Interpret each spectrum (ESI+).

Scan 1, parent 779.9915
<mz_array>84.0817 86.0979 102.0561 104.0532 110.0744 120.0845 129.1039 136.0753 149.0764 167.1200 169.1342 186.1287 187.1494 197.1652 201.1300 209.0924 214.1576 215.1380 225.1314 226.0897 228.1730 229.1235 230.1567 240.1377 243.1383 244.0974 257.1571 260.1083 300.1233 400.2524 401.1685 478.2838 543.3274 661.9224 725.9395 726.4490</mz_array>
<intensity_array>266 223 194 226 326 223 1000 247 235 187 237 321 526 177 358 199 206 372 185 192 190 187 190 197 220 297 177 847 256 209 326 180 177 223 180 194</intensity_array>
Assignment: Small ions: 167.1200 C9H15N2O+, 129.1039 C6H13N2O+, 102.0561 C4H8NO2+, 86.0979 C5H12N+, 84.0817 C5H10N+. Eluted at 250 s.

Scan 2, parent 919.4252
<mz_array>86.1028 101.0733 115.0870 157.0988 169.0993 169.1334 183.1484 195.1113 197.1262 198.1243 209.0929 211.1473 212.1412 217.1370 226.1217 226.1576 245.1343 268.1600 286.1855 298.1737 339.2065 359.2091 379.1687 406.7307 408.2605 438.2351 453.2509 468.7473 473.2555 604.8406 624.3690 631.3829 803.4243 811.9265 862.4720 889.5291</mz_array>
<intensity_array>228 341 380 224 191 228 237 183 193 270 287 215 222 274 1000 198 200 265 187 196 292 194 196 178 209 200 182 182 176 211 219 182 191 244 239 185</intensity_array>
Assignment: Small ions: 115.0870 C5H11N2O+. Eluted at 308 s.

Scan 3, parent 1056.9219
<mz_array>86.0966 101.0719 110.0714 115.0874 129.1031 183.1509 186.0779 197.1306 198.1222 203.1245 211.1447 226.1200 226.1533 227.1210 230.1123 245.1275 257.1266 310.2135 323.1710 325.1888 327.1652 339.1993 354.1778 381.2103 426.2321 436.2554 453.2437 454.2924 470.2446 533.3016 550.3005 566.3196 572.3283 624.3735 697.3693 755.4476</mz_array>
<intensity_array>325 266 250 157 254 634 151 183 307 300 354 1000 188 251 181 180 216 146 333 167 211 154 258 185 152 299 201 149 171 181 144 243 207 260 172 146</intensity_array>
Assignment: Small ions: 115.0874 C5H11N2O+, 101.0719 C4H9N2O+, 86.0966 C5H12N+. Eluted at 305 s.

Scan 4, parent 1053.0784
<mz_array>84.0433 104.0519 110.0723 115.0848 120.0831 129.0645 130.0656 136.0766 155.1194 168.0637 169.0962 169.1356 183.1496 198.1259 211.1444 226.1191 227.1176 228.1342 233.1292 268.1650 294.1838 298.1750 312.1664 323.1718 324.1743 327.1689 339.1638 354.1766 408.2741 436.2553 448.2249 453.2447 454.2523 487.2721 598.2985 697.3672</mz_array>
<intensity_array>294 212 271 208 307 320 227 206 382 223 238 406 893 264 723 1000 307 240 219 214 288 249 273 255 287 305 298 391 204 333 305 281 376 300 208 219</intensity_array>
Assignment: Small ions: 169.1356 C9H17N2O+, 155.1194 C8H15N2O+, 130.0656 C9H8N+. Eluted at 309 s.

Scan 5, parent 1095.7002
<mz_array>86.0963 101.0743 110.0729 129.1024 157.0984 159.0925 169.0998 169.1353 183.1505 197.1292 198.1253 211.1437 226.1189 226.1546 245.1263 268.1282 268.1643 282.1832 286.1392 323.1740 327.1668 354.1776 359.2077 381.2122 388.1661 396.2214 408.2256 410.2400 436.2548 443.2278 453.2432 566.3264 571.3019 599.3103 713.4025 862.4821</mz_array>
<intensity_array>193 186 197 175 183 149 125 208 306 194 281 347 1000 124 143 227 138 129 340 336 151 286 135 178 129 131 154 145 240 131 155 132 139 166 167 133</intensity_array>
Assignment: Small ions: 169.1353 C9H17N2O+, 86.0963 C5H12N+. Eluted at 303 s.

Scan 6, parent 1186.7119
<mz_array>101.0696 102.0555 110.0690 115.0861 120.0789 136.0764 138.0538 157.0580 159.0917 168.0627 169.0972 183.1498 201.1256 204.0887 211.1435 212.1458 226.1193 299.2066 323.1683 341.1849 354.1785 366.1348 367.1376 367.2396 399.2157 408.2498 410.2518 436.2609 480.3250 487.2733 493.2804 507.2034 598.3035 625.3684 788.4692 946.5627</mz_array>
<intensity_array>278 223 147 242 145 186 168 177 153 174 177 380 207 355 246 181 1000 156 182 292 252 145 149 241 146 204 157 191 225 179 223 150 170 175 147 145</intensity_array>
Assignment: Small ions: 115.0861 C5H11N2O+, 102.0555 C4H8NO2+, 101.0696 C4H9N2O+. Eluted at 302 s.

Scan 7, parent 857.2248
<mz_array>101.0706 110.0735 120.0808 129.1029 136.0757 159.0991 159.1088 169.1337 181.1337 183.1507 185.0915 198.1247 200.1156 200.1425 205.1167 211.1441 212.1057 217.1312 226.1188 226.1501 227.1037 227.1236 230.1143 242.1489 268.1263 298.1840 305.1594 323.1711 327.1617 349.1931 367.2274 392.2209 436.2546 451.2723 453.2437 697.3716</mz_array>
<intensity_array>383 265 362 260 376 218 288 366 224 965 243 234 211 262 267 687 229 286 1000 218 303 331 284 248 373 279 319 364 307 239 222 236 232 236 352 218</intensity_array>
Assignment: Small ions: 101.0706 C4H9N2O+. Eluted at 304 s.

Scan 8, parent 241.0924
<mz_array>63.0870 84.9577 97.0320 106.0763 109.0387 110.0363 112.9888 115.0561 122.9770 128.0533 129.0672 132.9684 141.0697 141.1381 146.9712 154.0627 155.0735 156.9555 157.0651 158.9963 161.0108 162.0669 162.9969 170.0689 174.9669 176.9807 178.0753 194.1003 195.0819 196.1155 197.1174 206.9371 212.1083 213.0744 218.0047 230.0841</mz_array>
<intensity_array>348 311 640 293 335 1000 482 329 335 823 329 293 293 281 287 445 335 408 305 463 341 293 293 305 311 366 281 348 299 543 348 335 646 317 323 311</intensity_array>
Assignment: Unassigned. Eluted at 40 s.

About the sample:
Organism: Homo sapiens
Acquired on: maXis
Sample: material: breast milk; method: RPLC positive mode, maXis impact HD
Project: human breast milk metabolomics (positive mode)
